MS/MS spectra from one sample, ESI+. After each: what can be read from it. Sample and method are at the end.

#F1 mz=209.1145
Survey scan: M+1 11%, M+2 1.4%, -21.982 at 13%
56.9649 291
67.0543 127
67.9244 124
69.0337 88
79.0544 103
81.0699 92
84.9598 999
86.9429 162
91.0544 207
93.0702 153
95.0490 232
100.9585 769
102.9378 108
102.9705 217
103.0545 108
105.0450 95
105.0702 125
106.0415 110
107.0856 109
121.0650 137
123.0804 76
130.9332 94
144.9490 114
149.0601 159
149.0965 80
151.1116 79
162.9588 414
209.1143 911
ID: Tentative composition C10H18NaO3+. Some main peaks are unassigned, so the spectrum may be mixed. Retention time: 6.4 min. Energy setting: 60.

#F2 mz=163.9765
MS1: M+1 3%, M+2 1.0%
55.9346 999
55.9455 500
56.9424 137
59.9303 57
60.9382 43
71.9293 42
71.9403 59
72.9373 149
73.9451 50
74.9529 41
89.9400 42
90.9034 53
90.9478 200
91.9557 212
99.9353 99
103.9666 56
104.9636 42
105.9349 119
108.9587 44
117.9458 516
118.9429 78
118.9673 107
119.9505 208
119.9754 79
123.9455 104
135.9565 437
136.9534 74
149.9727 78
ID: Likely inorganic or metal-containing ion. Confidence 0.80. Retention time: 6.3 min. Energy setting: 60.

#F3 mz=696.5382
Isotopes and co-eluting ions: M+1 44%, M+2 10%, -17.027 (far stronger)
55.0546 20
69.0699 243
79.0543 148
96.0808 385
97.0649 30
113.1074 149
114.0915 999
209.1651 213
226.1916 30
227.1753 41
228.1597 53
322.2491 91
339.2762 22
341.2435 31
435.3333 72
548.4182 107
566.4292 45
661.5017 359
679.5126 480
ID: [M+NH4]+ of C36H66N6O6; best candidate, uncertain: O=C1CCCCCNC(=O)CCCCCNC(=O)CCCCCNC(=O)CCCCCNC(=O)CCCCCNC(=O)CCCCCN1. Confidence 0.58. Retention time: 6.3 min. Energy setting: 60.
Candidates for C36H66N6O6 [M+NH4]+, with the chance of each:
  O=C1CCCCCNC(=O)CCCCCNC(=O)CCCCCNC(=O)CCCCCNC(=O)CCCCCNC(=O)CCCCCN1: 0.58
  other: 0.42
Peak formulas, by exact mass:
  m/z 69.0699 C5H9+
  m/z 79.0543 C6H7+
  m/z 96.0808 C6H10N+
  m/z 113.1074 C6H13N2+
  m/z 114.0915 C6H12NO+
  m/z 209.1651 C12H21N2O+
  m/z 227.1753 C12H23N2O2+
  m/z 228.1597 C12H22NO3+
  m/z 322.2491 C18H32N3O2+
  m/z 435.3333 C24H43N4O3+
  m/z 548.4182 C30H54N5O4+
  m/z 566.4292 C30H56N5O5+
  m/z 661.5017 C36H65N6O5+ (H2O + NH3 lost)
  m/z 679.5126 C36H67N6O6+ (NH3 lost)

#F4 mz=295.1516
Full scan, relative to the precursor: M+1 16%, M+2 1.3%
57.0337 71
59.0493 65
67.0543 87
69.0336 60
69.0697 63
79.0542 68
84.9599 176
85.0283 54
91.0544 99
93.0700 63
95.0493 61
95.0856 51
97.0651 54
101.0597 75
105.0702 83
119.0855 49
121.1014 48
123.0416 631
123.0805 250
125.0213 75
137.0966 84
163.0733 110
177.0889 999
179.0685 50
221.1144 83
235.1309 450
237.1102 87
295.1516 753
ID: Tentative composition C14H24NaO5+. Confidence 0.50. Retention time: 6.4 min. Energy setting: 60.
Peak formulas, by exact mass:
  m/z 57.0337 C3H5O+
  m/z 59.0493 C3H7O+
  m/z 67.0543 C5H7+
  m/z 69.0336 C4H5O+
  m/z 69.0697 C5H9+
  m/z 79.0542 C6H7+
  m/z 85.0283 C4H5O2+
  m/z 91.0544 C7H7+
  m/z 93.0700 C7H9+
  m/z 95.0493 C6H7O+
  m/z 95.0856 C7H11+
  m/z 97.0651 C6H9O+
  m/z 101.0597 C5H9O2+
  m/z 105.0702 C8H9+
  m/z 119.0855 C9H11+
  m/z 121.1014 C9H13+
  m/z 123.0416 C5H8NaO2+
  m/z 123.0805 C8H11O+
  m/z 125.0213 C4H6NaO3+
  m/z 137.0966 C9H13O+
  m/z 163.0733 C8H12NaO2+
  m/z 177.0889 C9H14NaO2+
  m/z 179.0685 C8H12NaO3+
  m/z 221.1144 C11H18NaO3+ (C3H6O2 lost)
  m/z 235.1309 C12H20NaO3+ (C2H4O2 lost)
  m/z 237.1102 C11H18NaO4+ (C3H6O lost)
  m/z 295.1516 precursor

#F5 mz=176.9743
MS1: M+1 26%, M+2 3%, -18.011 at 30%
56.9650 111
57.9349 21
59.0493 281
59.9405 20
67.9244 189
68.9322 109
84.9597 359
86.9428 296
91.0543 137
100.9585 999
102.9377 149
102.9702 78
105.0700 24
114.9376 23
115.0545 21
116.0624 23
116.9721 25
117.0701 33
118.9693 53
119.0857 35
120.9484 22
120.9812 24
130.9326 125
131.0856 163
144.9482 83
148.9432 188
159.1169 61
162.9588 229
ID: Likely inorganic or metal-containing ion. Confidence 0.80. Retention time: 6.4 min. Energy setting: 60.

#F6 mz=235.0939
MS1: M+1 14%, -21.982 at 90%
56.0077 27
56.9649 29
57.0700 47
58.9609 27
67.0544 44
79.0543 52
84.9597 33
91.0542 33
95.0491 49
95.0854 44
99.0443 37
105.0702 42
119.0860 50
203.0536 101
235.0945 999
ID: Ion C11H16NaO4+, likely [M+Na]+ of C11H16O4; structure open. A better scan would help confirm this. Confidence 0.73. Retention time: 6.3 min. Energy setting: 60.
Peak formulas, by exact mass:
  m/z 57.0700 C4H9+
  m/z 67.0544 C5H7+
  m/z 79.0543 C6H7+
  m/z 91.0542 C7H7+
  m/z 95.0491 C6H7O+
  m/z 95.0854 C7H11+
  m/z 99.0443 C5H7O2+
  m/z 105.0702 C8H9+
  m/z 119.0860 C9H11+
  m/z 235.0945 precursor

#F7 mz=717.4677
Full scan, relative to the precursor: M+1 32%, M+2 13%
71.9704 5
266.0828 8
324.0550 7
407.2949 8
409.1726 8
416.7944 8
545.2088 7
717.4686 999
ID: [M+K]+ of C36H66N6O6; best candidate, uncertain: O=C1CCCCCNC(=O)CCCCCNC(=O)CCCCCNC(=O)CCCCCNC(=O)CCCCCNC(=O)CCCCCN1. Another ion of the same compound would help confirm this. Confidence 0.69. Retention time: 6.3 min. Energy setting: 60.
Peak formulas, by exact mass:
  m/z 266.0828 C14H15KN2O+•
  m/z 407.2949 C26H42KN+•
  m/z 409.1726 C16H28KN5O5+•
  m/z 717.4686 precursor

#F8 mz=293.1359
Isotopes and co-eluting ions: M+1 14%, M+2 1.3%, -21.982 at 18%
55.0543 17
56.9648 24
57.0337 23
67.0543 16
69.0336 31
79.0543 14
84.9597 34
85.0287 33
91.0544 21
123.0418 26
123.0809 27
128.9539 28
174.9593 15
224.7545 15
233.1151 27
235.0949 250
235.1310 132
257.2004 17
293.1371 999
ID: Tentative composition C14H22NaO5+. Confidence 0.70. Retention time: 6.5 min. Energy setting: 60.
Peak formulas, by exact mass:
  m/z 55.0543 C4H7+
  m/z 57.0337 C3H5O+
  m/z 67.0543 C5H7+
  m/z 69.0336 C4H5O+
  m/z 79.0543 C6H7+
  m/z 85.0287 C4H5O2+
  m/z 91.0544 C7H7+
  m/z 123.0418 C5H8NaO2+
  m/z 123.0809 C8H11O+
  m/z 233.1151 C12H18NaO3+ (C2H4O2 lost)
  m/z 235.0949 C11H16NaO4+ (C3H6O lost)
  m/z 235.1310 C12H20NaO3+ (C2H2O2 lost)
  m/z 293.1371 precursor

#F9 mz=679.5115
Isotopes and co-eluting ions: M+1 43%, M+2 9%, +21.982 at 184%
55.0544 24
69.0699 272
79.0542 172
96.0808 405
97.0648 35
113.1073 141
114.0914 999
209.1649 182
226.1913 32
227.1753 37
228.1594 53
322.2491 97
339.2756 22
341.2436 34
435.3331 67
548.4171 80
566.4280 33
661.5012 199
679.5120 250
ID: [M+H]+ of C36H66N6O6, probably O=C1CCCCCNC(=O)CCCCCNC(=O)CCCCCNC(=O)CCCCCNC(=O)CCCCCNC(=O)CCCCCN1. Confidence 0.73. Retention time: 6.3 min. Energy setting: 60.
Candidates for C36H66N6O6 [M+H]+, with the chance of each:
  O=C1CCCCCNC(=O)CCCCCNC(=O)CCCCCNC(=O)CCCCCNC(=O)CCCCCNC(=O)CCCCCN1: 0.73
  other: 0.27
Peak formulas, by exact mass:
  m/z 69.0699 C5H9+
  m/z 79.0542 C6H7+
  m/z 96.0808 C6H10N+
  m/z 113.1073 C6H13N2+
  m/z 114.0914 C6H12NO+
  m/z 209.1649 C12H21N2O+
  m/z 228.1594 C12H22NO3+
  m/z 322.2491 C18H32N3O2+
  m/z 435.3331 C24H43N4O3+
  m/z 548.4171 C30H54N5O4+
  m/z 661.5012 C36H65N6O5+ (H2O lost)
  m/z 679.5120 precursor

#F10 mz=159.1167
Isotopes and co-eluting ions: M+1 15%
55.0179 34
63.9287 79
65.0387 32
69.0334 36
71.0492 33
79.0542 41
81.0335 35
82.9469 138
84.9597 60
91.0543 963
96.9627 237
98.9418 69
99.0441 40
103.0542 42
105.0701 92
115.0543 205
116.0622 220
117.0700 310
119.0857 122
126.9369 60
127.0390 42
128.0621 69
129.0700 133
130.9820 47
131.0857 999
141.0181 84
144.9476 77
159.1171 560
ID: Tentative composition C12H15+. Confidence 0.81. Retention time: 6.4 min. Energy setting: 60.
Peak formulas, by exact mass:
  m/z 79.0542 C6H7+ (C6H8 lost)
  m/z 91.0543 C7H7+ (C5H8 lost)
  m/z 103.0542 C8H7+ (C4H8 lost)
  m/z 105.0701 C8H9+ (C4H6 lost)
  m/z 115.0543 C9H7+ (C3H8 lost)
  m/z 116.0622 C9H8+•
  m/z 117.0700 C9H9+ (C3H6 lost)
  m/z 119.0857 C9H11+ (C3H4 lost)
  m/z 129.0700 C10H9+ (C2H6 lost)
  m/z 131.0857 C10H11+ (C2H4 lost)
  m/z 159.1171 precursor

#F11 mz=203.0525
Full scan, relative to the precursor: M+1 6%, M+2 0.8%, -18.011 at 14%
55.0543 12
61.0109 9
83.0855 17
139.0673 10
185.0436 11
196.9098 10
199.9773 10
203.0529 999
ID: Composition C6H12NaO6+; not identified further. A better scan would help confirm this. Retention time: 6.4 min. Energy setting: 60.

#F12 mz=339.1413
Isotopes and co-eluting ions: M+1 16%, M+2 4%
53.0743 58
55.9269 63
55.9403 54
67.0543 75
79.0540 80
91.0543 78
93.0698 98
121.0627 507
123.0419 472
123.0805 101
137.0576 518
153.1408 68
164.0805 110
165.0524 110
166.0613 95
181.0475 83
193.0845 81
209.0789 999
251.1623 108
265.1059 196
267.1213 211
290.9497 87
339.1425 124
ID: Ion C15H24NaO7+, likely [M+Na]+ of C15H24O7; structure open. Confidence 0.90. Retention time: 6.5 min. Energy setting: 60.
Peak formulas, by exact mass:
  m/z 67.0543 C5H7+
  m/z 79.0540 C6H7+
  m/z 91.0543 C7H7+
  m/z 93.0698 C7H9+
  m/z 121.0627 C6H10NaO+
  m/z 123.0419 C5H8NaO2+
  m/z 123.0805 C8H11O+
  m/z 137.0576 C6H10NaO2+
  m/z 165.0524 C7H10NaO3+
  m/z 181.0475 C7H10NaO4+
  m/z 193.0845 C9H14NaO3+
  m/z 209.0789 C9H14NaO4+
  m/z 251.1623 C13H24NaO3+ (C2O4 lost)
  m/z 267.1213 C12H20NaO5+ (C3H4O2 lost)
  m/z 339.1425 precursor

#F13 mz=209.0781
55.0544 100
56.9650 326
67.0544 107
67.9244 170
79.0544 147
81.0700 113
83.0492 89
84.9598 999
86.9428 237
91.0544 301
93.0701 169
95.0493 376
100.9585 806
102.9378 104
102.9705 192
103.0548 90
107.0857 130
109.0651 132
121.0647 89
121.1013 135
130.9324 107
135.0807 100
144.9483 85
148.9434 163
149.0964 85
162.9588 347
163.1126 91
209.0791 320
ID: Composition C9H14NaO4+; not identified further. May be an in-source fragment. Some main peaks are unassigned, so the spectrum may be mixed. The spectrum may be mixed. Retention time: 6.5 min. Energy setting: 60.

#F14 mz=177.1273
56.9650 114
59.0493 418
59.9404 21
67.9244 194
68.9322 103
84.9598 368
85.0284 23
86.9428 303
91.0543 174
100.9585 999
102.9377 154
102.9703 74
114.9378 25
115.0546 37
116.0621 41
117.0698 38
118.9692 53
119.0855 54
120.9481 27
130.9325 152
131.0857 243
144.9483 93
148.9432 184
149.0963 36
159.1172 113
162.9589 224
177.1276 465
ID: Tentative composition C12H17O+. Some main peaks are unassigned, so the spectrum may be mixed. The spectrum may be mixed. Retention time: 6.4 min. Energy setting: 60.

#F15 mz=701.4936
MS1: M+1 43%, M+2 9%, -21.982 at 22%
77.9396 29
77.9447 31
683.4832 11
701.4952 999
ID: Tentative composition C36H66N6NaO6+. Another ion of the same compound would help confirm this. Retention time: 6.3 min. Energy setting: 60.

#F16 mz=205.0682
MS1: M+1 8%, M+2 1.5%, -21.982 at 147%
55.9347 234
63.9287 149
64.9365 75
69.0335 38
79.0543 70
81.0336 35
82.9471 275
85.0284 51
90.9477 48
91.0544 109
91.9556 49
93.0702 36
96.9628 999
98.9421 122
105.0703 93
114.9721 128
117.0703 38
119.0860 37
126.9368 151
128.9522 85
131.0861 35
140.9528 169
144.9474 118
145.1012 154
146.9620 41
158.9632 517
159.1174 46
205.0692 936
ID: Tentative composition C6H14NaO6+. Some main peaks are unassigned, so the spectrum may be mixed. Retention time: 6.5 min. Energy setting: 60.

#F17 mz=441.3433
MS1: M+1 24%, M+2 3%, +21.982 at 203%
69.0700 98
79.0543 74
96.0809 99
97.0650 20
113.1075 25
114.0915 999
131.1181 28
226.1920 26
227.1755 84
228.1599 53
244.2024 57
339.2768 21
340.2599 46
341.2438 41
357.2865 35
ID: Tentative composition C23H45N4O4+. Confidence 0.68. Retention time: 6.3 min. Energy setting: 60.
Peak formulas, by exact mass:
  m/z 69.0700 C5H9+
  m/z 79.0543 C6H7+
  m/z 96.0809 C6H10N+
  m/z 114.0915 C6H12NO+
  m/z 227.1755 C12H23N2O2+
  m/z 228.1599 C12H22NO3+
  m/z 244.2024 C12H26N3O2+
  m/z 340.2599 C18H34N3O3+
  m/z 341.2438 C18H33N2O4+

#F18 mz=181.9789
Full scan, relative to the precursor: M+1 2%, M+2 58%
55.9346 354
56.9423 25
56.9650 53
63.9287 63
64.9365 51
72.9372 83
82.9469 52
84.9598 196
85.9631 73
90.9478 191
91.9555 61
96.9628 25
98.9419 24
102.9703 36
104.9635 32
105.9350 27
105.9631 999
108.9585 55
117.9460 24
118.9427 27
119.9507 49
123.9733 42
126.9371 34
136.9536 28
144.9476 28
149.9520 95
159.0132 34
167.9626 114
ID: Likely inorganic or metal-containing ion. Confidence 0.80. Retention time: 6.3 min. Energy setting: 60.

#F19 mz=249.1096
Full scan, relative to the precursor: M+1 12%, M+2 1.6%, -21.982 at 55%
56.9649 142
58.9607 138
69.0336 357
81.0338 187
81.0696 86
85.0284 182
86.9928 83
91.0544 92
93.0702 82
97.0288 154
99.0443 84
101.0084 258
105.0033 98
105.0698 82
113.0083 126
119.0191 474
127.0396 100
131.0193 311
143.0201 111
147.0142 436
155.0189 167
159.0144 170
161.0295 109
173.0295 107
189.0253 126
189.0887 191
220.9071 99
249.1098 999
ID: Tentative composition C12H18NaO4+. Another ion of the same compound would help confirm this. Retention time: 6.3 min. Energy setting: 60.

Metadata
Sample origin: Cormus domestica
Instrument: Thermo Q Exactive Orbitrap
Preparation in this study: Freeze-dried fruit extracted with cold ethanol:water (4:1), sonicated, centrifuged. UPLC BEH C18, water/methanol with 0.1% formic acid gradient, Q Exactive Orbitrap positive mode, Compound Discoverer processing.
Time: T1 (harvest ripening stage 1)
Material: fruit
Extract: ethanol:water 4:1
Method: positive mode, data-dependent top5 MS2
Sample: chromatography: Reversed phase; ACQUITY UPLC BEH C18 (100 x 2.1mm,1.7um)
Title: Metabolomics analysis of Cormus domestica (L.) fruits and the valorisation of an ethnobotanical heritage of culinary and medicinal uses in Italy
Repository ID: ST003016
